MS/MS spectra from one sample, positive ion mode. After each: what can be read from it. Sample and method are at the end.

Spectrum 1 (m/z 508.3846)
Tall (>33%): m/z 473.3475 [C26H49O7+ loss of H2O + NH3]
Medium (8-33%): m/z 55.0550 [C4H7+], 57.0343 [C3H5O+], 57.0707 [C4H9+], 67.0552 [C5H7+], 69.0707 [C5H9+], 71.0864 [C5H11+], 81.0704 [C6H9+], 83.0862 [C6H11+], 93.0704 [C7H9+], 95.0859 [C7H11+], 97.1017 [C7H13+], 107.0859 [C8H11+], 121.1017 [C9H13+], 343.2849 [C20H39O4+ loss of C6H15NO4], 381.2985, 399.3109 [C23H43O5+ loss of C3H11NO3], 455.3384 [C26H47O6+ loss of 2 H2O + NH3]
Ion formula probably C26H54NO8+. (p = 0.63). Collision energy 27.5.

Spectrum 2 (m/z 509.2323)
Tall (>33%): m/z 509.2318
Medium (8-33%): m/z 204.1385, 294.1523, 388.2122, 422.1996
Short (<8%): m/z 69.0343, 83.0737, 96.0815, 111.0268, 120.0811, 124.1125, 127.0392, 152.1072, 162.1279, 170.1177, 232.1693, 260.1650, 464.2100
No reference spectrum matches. Formula candidates: C25H37N2O7S+ (score 0.18, explains 85%). Neutral losses: CH3NO to 464.2100. Small ions: 170.1177 C9H16NO2+, 162.1279 C11H16N+, 152.1072 C9H14NO+, 127.0392 C6H7O3+, 124.1125 C8H14N+, 120.0811 C8H10N+. Collision energy 27.5.

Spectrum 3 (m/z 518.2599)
Tall (>33%): m/z 356.2068 [C18H30NO6+ loss of C6H10O5]
Medium (8-33%): m/z 85.0292 [C4H5O2+], 95.0498 [C6H7O+], 178.1227 [C11H16NO+], 234.1490 [C14H20NO2+], 252.1594 [C14H22NO3+], 292.1906 [C17H26NO3+], 310.2014 [C17H28NO4+], 338.1959 [C18H28NO5+ loss of C6H12O6]
Short (<8%): m/z 69.0344 [C4H5O+], 216.1384 [C14H18NO+], 222.1493 [C13H20NO2+], 274.1808 [C17H24NO2+], 320.1854 [C18H26NO4+ loss of C6H14O7]
C24H40NO11+; most likely C24H39NO11 as [M+H]+. No structure assigned. (p = 0.83). Collision energy 27.5.

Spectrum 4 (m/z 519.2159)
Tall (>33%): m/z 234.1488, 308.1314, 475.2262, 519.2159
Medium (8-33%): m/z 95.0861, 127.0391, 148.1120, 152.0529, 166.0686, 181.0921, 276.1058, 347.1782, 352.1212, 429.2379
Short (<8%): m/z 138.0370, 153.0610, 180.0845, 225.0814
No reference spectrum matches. Formula candidates: C26H35N2O7S+ (score 0.44, explains 100%). Neutral losses: CO2 to 475.2262. Small ions: 148.1120 C10H14N+, 127.0391 C6H7O3+, 95.0861 C7H11+. Collision energy 27.5.

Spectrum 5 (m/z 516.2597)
Tall (>33%): m/z 81.0342 [C5H5O+], 265.0706 [C13H13O6+], 516.2591 [C28H38NO8+ precursor]
Medium (8-33%): m/z 81.0705 [C6H9+], 83.0498 [C5H7O+], 109.0651 [C7H9O+], 124.1123 [C8H14N+], 142.1227 [C8H16NO+], 143.0730 [C10H9N+•], 167.0342 [C8H7O4+], 186.1277 [C13H16N+], 222.1488 [C13H20NO2+], 239.0911 [C12H15O5+], 242.1539 [C16H20NO+], 278.1750 [C16H24NO3+], 375.1434 [C20H23O7+ loss of C8H15NO], 480.2386 [C28H34NO6+ loss of 2 H2O], 498.2489 [C28H36NO7+ loss of H2O]
C28H38NO8+; most likely C28H37NO8 as [M+H]+. No structure assigned. (p = 0.80). Collision energy 27.5.

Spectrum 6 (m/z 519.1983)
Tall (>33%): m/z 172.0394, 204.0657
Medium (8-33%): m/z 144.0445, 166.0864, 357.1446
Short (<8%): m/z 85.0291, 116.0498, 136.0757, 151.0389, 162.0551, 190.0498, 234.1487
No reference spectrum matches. Formula candidates: C26H35N2O5S2+ (score 0.12, explains 92%); C25H31N2O10+ (score 0.08, explains 92%). Neutral losses: C6H10O5 to 357.1446. Collision energy 27.5.

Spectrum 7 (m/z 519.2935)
Tall (>33%): m/z 519.2933 [C27H44NaO8+ precursor]
Short (<8%): m/z 55.0550 [C4H7+], 67.0551 [C5H7+], 79.0552 [C6H7+], 81.0344 [C5H5O+], 81.0707 [C6H9+], 85.0290 [C4H5O2+], 91.0551 [C7H7+], 93.0704 [C7H9+], 95.0861 [C7H11+], 105.0706 [C8H9+], 109.1017 [C8H13+], 111.0812 [C7H11O+], 159.1171 [C12H15+], 235.1310 [C12H20NaO3+], 251.1264 [C12H20NaO4+], 291.1567 [C15H24NaO4+], 307.1518 [C15H24NaO5+]
C27H44NaO8+; most likely C27H44O8 as [M+Na]+. No structure assigned. (p = 0.75). Collision energy 27.5.

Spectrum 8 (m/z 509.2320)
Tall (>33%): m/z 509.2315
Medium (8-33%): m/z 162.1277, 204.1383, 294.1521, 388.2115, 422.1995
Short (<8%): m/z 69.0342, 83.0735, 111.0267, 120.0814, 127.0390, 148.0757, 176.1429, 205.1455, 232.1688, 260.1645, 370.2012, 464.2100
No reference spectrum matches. Formula candidates: C25H37N2O7S+ (score 0.72, explains 92%). Under C25H37N2O7S+: main product ions: 464.2100 C24H34NO6S+, 422.1995 C22H32NO5S+, 388.2115 C22H30NO5+, 370.2012 C22H28NO4+, 294.1521 C16H24NO2S+, 260.1645 C16H22NO2+, 232.1688 C15H22NO+, 204.1383 C13H18NO+, 176.1429 C12H18N+, 162.1277 C11H16N+, 148.0757 C9H10NO+, 127.0390 C6H7O3+, 120.0814 C8H10N+, 111.0267 C6H7S+, 69.0342 C4H5O+. Neutral losses: CH3NO to 464.2100. Collision energy 27.5.

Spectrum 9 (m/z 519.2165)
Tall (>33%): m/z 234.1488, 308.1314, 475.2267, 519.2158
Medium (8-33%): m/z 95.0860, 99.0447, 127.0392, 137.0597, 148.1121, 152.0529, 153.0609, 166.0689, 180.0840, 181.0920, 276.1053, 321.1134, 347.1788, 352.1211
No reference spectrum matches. Formula candidates: C26H35N2O7S+ (score 0.27, explains 100%). Neutral losses: CO2 to 475.2267. Small ions: 148.1121 C10H14N+, 127.0392 C6H7O3+, 99.0447 C5H7O2+, 95.0860 C7H11+. Collision energy 27.5.

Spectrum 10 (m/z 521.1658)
Tall (>33%): m/z 69.0343 [C4H5O+], 81.0342 [C5H5O+], 85.0291 [C4H5O2+], 87.0083 [C3H3O3+], 109.0288 [C6H5O2+], 121.0287 [C7H5O2+], 127.0392 [C6H7O3+], 273.1121 [C16H17O4+], 383.1486 [C22H23O6+ loss of C3H6O6]
Medium (8-33%): m/z 55.0188 [C3H3O+], 97.0290 [C5H5O2+], 99.0445 [C5H7O2+], 105.0187 [C3H5O4+], 107.0496 [C7H7O+], 137.0600 [C8H9O2+], 145.0497 [C6H9O4+], 159.0290 [C6H7O5+], 231.0502 [C9H11O7+]
C25H29O12+; most likely C25H28O12 as [M+H]+. No structure assigned. (p = 0.77). Collision energy 27.5.

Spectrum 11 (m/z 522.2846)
Tall (>33%): m/z 184.0734 [C5H15NO4P+], 337.2736 [C21H37O3+ loss of C3H8NO6P]
Medium (8-33%): m/z 55.0551 [C4H7+], 67.0551 [C5H7+], 69.0707 [C5H9+], 81.0706 [C6H9+], 86.0971 [C5H12N+], 95.0861 [C7H11+], 125.0001 [C2H6O4P+], 185.0769, 186.0777
Short (<8%): m/z 57.0344 [C3H5O+], 83.0862 [C6H11+], 87.1003, 88.0398 [C3H6NO2+], 93.0704 [C7H9+], 98.9847 [H4O4P+], 109.1014 [C8H13+]
Tentatively the lipid LPS 18:2 (C24H44NO9P, [M+H]+). (p = 0.53). Collision energy 27.5.

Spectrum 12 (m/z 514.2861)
Tall (>33%): m/z 81.0342 [C5H5O+], 193.1224 [C12H17O2+], 267.1593 [C15H23O4+], 285.1697
Medium (8-33%): m/z 67.0551 [C5H7+], 69.0779, 79.0549 [C6H7+], 83.0862 [C6H11+], 91.0547 [C7H7+], 95.0497 [C6H7O+], 105.0705 [C8H9+], 111.0809 [C7H11O+], 119.0859 [C9H11+], 157.1014 [C12H13+], 175.1120 [C12H15O+], 309.1684
Short (<8%): m/z 81.0705 [C6H9+], 131.0856 [C10H11+]
C22H44NO12+; most likely C22H40O12 as [M+NH4]+. No structure assigned. (p = 0.96). Collision energy 27.5.

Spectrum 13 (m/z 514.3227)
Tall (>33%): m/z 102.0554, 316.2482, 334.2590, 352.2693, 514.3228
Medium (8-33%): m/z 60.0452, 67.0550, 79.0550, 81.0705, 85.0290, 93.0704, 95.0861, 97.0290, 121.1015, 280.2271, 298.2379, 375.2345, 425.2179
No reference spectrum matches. Formula: undetermined. Neutral losses: C6H10O5 to 352.2693, C6H12O6 to 334.2590. Small ions: 121.1015 C9H13+, 102.0554 C4H8NO2+, 97.0290 C5H5O2+, 95.0861 C7H11+, 93.0704 C7H9+, 85.0290 C4H5O2+. Collision energy 27.5.

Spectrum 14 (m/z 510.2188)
Tall (>33%): m/z 99.0082 [C4H3O3+], 227.1278 [C12H19O4+]
Medium (8-33%): m/z 55.0551 [C4H7+], 57.0708 [C4H9+], 81.0342 [C5H5O+], 85.0290 [C4H5O2+], 87.0083 [C3H3O3+], 97.0288 [C5H5O2+], 109.0288 [C6H5O2+], 117.0186 [C4H5O4+], 121.0651 [C8H9O+], 127.0391 [C6H7O3+], 173.0810 [C8H13O4+], 269.1174 [C17H17O3+], 311.1276
Short (<8%): m/z 69.0343 [C4H5O+], 105.0186 [C3H5O4+], 245.1173 [C15H17O3+]
Ion formula probably C21H36NO13+. (p = 0.60). Collision energy 27.5.

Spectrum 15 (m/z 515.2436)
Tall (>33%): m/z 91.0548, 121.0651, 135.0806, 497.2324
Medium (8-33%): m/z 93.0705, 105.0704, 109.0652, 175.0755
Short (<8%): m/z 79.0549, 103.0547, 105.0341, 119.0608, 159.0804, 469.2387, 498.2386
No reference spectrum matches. Formula candidates: C32H35O6+ (score 0.82, explains 96%); C33H31N4O2+ (score 0.15, explains 92%). Under C32H35O6+: peaks explained: 497.2324 C32H33O5+, 469.2387 C31H33O4+, 175.0755 C11H11O2+, 159.0804 C11H11O+, 135.0806 C9H11O+, 121.0651 C8H9O+, 109.0652 C7H9O+, 105.0704 C8H9+, 105.0341 C7H5O+, 103.0547 C8H7+, 93.0705 C7H9+, 91.0548 C7H7+, 79.0549 C6H7+. Neutral losses: H2O to 497.2324. Collision energy 27.5.

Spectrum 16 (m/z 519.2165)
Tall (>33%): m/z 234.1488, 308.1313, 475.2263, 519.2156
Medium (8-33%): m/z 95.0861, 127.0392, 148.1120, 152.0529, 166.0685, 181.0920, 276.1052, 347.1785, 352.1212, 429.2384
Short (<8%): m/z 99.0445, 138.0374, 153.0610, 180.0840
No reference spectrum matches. Formula candidates: C26H35N2O7S+ (score 0.28, explains 100%). Neutral losses: CO2 to 475.2263. Small ions: 148.1120 C10H14N+, 127.0392 C6H7O3+, 99.0445 C5H7O2+, 95.0861 C7H11+. Collision energy 27.5.

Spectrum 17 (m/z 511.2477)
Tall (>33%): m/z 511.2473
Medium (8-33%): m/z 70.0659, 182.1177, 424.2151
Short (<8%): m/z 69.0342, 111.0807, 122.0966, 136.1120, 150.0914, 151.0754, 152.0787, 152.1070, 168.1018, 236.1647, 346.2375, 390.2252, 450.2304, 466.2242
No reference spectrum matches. Formula candidates: C25H39N2O7S+ (score 0.45, explains 81%). Small ions: 152.1070 C9H14NO+, 150.0914 C9H12NO+, 136.1120 C9H14N+, 122.0966 C8H12N+, 111.0807 C7H11O+. Collision energy 27.5.

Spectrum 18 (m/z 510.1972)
Tall (>33%): m/z 105.0703 [C8H9+], 245.1173 [C15H17O3+]
Medium (8-33%): m/z 69.0343 [C4H5O+], 81.0342 [C5H5O+], 85.0290 [C4H5O2+], 87.0083 [C3H3O3+], 91.0548 [C7H7+], 97.0289 [C5H5O2+], 105.0186 [C3H5O4+], 109.0288 [C6H5O2+], 127.0391 [C6H7O3+], 145.0495 [C6H9O4+], 167.0704 [C9H11O3+]
Short (<8%): m/z 99.0443 [C5H7O2+], 103.0548 [C8H7+], 121.0651 [C8H9O+], 159.0286 [C6H7O5+], 231.0501 [C9H11O7+]
Ion formula probably C24H32NO11+. (p = 0.84). Collision energy 27.5.

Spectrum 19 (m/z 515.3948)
Tall (>33%): m/z 57.0708 [C4H9+], 355.2843 [C21H39O4+ loss of C8H16O3]
Medium (8-33%): m/z 55.0551 [C4H7+], 67.0550 [C5H7+], 71.0863 [C5H11+], 81.0706 [C6H9+], 83.0862 [C6H11+], 85.1017 [C6H13+], 95.0861 [C7H11+], 97.1017 [C7H13+], 125.0964 [C8H13O+], 127.1120 [C8H15O+], 155.1434 [C10H19O+], 201.1488 [C11H21O3+], 229.1799 [C13H25O3+], 325.2375 [C19H33O4+ loss of C10H22O3], 343.2482 [C19H35O5+ loss of C10H20O2], 353.2687 [C21H37O4+ loss of C8H18O3]
C29H55O7+; most likely C29H54O7 as [M+H]+. No structure assigned. Class: Glycerolipids. (p = 0.85). Collision energy 27.5.

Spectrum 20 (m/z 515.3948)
Tall (>33%): m/z 55.0551 [C4H7+], 57.0344 [C3H5O+], 57.0708 [C4H9+], 67.0550 [C5H7+], 69.0707 [C5H9+], 71.0863 [C5H11+], 81.0706 [C6H9+], 83.0862 [C6H11+], 93.0705 [C7H9+], 95.0861 [C7H11+], 97.1017 [C7H13+], 109.1016 [C8H13+], 349.3101 [C23H41O2+ loss of C6H14O5], 385.3312 [C23H45O4+ loss of C6H10O3], 423.3468 [C26H47O4+ loss of C3H8O3], 441.3574 [C26H49O5+ loss of C3H6O2], 497.3836 [C29H53O6+ loss of H2O], 515.3945 [C29H55O7+ precursor]
Ion formula probably C29H55O7+. (p = 0.65). Collision energy 27.5.

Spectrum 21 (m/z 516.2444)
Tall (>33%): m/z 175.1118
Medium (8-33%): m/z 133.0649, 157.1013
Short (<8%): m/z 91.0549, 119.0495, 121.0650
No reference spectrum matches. Formula candidates: C24H38NO11+ (score 0.87, explains 85%). If right, neutral C24H34O11, [M+NH4]+. Under C24H38NO11+: fragment formulas: 175.1118 C12H15O+, 157.1013 C12H13+, 133.0649 C9H9O+, 121.0650 C8H9O+, 119.0495 C8H7O+, 91.0549 C7H7+. Collision energy 27.5.

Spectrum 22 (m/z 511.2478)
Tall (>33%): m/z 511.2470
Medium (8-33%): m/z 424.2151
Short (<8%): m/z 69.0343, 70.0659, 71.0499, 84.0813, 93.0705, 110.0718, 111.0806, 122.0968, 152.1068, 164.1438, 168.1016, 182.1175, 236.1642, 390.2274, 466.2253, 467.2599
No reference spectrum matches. Formula: undetermined. Neutral losses: CH3NO to 466.2253. Small ions: 164.1438 C11H18N+, 152.1068 C9H14NO+, 122.0968 C8H12N+, 111.0806 C7H11O+, 84.0813 C5H10N+. Collision energy 27.5.

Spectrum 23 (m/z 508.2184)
Tall (>33%): m/z 85.0291 [C4H5O2+], 91.0548 [C7H7+], 103.0395 [C4H7O3+], 105.0340 [C7H5O+], 105.0703 [C8H9+], 115.0393 [C5H7O3+], 127.0391 [C6H7O3+], 137.0597 [C8H9O2+], 145.0496 [C6H9O4+], 179.0703 [C10H11O3+], 193.0860 [C11H13O3+], 215.1066 [C14H15O2+]
Medium (8-33%): m/z 69.0343 [C4H5O+], 81.0342 [C5H5O+], 97.0290 [C5H5O2+], 257.1171 [C16H17O3+], 297.1124 [C18H17O4+], 323.1278
Ion formula probably C25H34NO10+. (p = 0.57). Collision energy 27.5.

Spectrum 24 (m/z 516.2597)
Tall (>33%): m/z 81.0342 [C5H5O+], 265.0707 [C13H13O6+], 516.2593 [C28H38NO8+ precursor]
Medium (8-33%): m/z 81.0706 [C6H9+], 83.0498 [C5H7O+], 109.0652 [C7H9O+], 142.1228 [C8H16NO+], 167.0339 [C8H7O4+], 186.1277 [C13H16N+], 222.1490 [C13H20NO2+], 239.0913 [C12H15O5+], 242.1540 [C16H20NO+], 278.1751 [C16H24NO3+], 375.1441 [C20H23O7+ loss of C8H15NO], 480.2383 [C28H34NO6+ loss of 2 H2O], 498.2487 [C28H36NO7+ loss of H2O]
Short (<8%): m/z 124.1123 [C8H14N+], 204.1383 [C13H18NO+]
C28H38NO8+; most likely C28H37NO8 as [M+H]+. No structure assigned. (p = 0.80). Collision energy 27.5.

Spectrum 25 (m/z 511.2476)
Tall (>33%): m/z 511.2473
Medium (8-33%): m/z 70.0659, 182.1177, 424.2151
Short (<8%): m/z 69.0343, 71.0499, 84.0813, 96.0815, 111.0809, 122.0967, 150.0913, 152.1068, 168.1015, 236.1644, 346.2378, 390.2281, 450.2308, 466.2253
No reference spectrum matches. Formula: undetermined. Neutral losses: CH3NO to 466.2253. Small ions: 152.1068 C9H14NO+, 150.0913 C9H12NO+, 122.0967 C8H12N+, 111.0809 C7H11O+, 84.0813 C5H10N+. Collision energy 27.5.

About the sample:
Organism listed for the study: Stemona japonica
MS platform: Q Exactive
Title: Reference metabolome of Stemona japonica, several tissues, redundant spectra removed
